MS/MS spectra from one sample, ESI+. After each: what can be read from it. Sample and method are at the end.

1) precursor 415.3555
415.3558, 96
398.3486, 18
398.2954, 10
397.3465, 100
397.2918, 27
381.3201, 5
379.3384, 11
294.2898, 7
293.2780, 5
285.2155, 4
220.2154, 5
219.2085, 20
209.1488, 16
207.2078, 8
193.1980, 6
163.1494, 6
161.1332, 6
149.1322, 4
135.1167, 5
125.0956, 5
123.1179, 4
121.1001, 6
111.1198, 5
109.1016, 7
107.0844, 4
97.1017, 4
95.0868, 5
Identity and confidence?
Ion formula probably C28H47O2+. (p = 0.57). Observed at 12.2 min.
Assigned peaks: 415.3558 C28H47O2+ (precursor); 397.3465 C28H45O+; 379.3384 C28H43+; 219.2085 C16H27+; 163.1494 C12H19+; 135.1167 C10H15+; 125.0956 C8H13O+; 123.1179 C9H15+; 109.1016 C8H13+; 107.0844 C8H11+; 97.1017 C7H13+; 95.0868 C7H11+

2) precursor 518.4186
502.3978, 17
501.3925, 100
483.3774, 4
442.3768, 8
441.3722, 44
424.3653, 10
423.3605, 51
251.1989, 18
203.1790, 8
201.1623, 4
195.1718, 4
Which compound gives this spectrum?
Ion C32H56NO4+, likely [M+NH4]+ of C32H52O4; structure open. This scan alone may not settle the call. (p = 0.83). Observed at 12.2 min.
Assigned peaks: 501.3925 C32H53O4+; 483.3774 C32H51O3+; 441.3722 C30H49O2+; 423.3605 C30H47O+; 251.1989 C16H27O2+; 203.1790 C15H23+; 201.1623 C15H21+; 195.1718 C13H23O+

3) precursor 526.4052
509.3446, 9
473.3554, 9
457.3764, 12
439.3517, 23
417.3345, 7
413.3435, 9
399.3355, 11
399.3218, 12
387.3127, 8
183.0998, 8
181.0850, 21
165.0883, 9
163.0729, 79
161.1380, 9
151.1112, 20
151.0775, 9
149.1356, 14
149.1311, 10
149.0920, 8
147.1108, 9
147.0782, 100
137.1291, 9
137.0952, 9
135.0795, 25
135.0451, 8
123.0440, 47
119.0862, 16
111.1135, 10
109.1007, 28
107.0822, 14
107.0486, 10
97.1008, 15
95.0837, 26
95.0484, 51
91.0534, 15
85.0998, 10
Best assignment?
Ion formula probably C30H54NO6+. What was isolated is the M+2 isotope of that ion. (p = 0.59). Observed at 12.1 min.

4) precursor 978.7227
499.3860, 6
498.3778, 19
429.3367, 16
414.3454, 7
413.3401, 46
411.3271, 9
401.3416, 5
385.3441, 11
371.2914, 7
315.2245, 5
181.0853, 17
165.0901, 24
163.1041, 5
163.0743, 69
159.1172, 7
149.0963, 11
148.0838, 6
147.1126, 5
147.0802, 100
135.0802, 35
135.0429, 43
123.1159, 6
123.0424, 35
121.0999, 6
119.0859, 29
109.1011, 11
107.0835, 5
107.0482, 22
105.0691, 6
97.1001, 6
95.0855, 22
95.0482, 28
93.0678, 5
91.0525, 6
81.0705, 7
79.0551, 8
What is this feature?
Fragments with one fitting formula: 97.1001 C7H13+, 81.0705 C6H9+, 79.0551 C6H7+. No confident formula. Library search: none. Observed at 12.2 min.

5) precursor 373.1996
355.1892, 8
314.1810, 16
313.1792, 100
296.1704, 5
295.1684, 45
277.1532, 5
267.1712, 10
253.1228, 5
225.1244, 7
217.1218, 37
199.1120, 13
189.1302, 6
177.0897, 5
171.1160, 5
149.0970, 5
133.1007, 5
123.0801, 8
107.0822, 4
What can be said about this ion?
Ion formula probably C22H29O5+. (p = 0.55). Observed at 12.2 min.
Assigned peaks: 355.1892 C22H27O4+; 313.1792 C20H25O3+; 295.1684 C20H23O2+; 267.1712 C19H23O+; 253.1228 C17H17O2+; 225.1244 C16H17O+; 217.1218 C14H17O2+; 199.1120 C14H15O+; 177.0897 C11H13O2+; 171.1160 C13H15+; 149.0970 C10H13O+; 123.0801 C8H11O+

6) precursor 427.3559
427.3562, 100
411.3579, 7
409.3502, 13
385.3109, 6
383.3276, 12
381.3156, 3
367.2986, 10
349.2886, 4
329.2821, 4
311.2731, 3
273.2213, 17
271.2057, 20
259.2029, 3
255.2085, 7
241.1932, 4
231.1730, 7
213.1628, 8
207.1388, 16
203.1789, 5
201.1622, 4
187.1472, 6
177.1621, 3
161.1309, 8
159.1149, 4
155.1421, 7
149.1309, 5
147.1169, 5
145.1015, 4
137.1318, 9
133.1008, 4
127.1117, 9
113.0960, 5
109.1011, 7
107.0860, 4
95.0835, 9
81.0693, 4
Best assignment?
Ion C29H47O2+, likely [M+H]+ of C29H46O2; structure open. Class: Steroids and steroid derivatives. (p = 0.83). Observed at 12.2 min.
Assigned peaks: 427.3562 C29H47O2+ (precursor); 409.3502 C29H45O+; 385.3109 C26H41O2+; 383.3276 C27H43O+; 381.3156 C27H41O+; 367.2986 C26H39O+; 349.2886 C26H37+; 329.2821 C23H37O+; 311.2731 C23H35+; 273.2213 C19H29O+; 271.2057 C19H27O+; 259.2029 C18H27O+; 255.2085 C19H27+; 241.1932 C18H25+; 231.1730 C16H23O+; 213.1628 C16H21+; 207.1388 C13H19O2+; 203.1789 C15H23+; 201.1622 C15H21+; 187.1472 C14H19+; 177.1621 C13H21+; 159.1149 C12H15+; 155.1421 C10H19O+; 147.1169 C11H15+; 145.1015 C11H13+; 137.1318 C10H17+; 127.1117 C8H15O+; 113.0960 C7H13O+; 109.1011 C8H13+; 107.0860 C8H11+; 95.0835 C7H11+; 81.0693 C6H9+
Possible structures for C29H46O2 [M+H]+ (probability): CC(C=CC1(C(C)C)OC1C)C1CCC2C3CC=C4CC(O)CCC4(C)C3CCC12C: 17%; CC(=O)C(=CCC(C)C1CCC2C3CC=C4CC(O)CCC4(C)C3CCC12C)C(C)C: 4%; C=CC(O)(C=CC(C)C1CCC2C3CC=C4CC(O)CCC4(C)C3CCC12C)C(C)C: 4%; CC(C)=CC(=O)CC(C)C1CCC2C3CC=C4C(C)(C)C(O)CCC4(C)C3CCC12C: 3%; other: 72%

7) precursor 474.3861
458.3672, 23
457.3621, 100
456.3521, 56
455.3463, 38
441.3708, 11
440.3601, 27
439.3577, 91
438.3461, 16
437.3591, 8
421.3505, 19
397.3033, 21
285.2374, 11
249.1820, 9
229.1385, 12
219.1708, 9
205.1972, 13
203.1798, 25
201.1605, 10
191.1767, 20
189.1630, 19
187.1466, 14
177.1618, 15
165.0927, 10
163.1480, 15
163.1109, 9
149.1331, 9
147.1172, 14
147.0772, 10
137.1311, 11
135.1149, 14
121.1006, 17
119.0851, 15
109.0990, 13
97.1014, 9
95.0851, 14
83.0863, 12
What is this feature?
Ion formula probably C30H50NO3+. What was isolated is the M+2 isotope of that ion. Observed at 12.2 min.

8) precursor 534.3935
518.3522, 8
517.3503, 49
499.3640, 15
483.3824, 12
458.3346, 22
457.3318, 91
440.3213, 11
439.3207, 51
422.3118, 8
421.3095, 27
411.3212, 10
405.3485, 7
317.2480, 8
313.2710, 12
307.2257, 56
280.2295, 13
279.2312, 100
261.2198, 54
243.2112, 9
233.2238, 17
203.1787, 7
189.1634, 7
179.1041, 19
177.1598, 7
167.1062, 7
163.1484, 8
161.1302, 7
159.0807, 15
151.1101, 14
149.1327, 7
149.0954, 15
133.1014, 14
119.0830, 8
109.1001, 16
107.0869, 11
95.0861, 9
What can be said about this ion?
Fragments with one fitting formula: 163.1484 C12H19+, 107.0869 C8H11+, 95.0861 C7H11+. No confident formula. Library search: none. Observed at 12.2 min.

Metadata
Source: Euphorbia milii
Mass spectrometer: Maxis II q-TOF
Preparation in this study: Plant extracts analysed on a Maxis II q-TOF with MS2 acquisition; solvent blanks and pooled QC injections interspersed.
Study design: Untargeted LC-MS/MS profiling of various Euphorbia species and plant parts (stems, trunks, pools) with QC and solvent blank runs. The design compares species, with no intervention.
Study: Various plant parts
Tags: Euphorbia, LC-MS
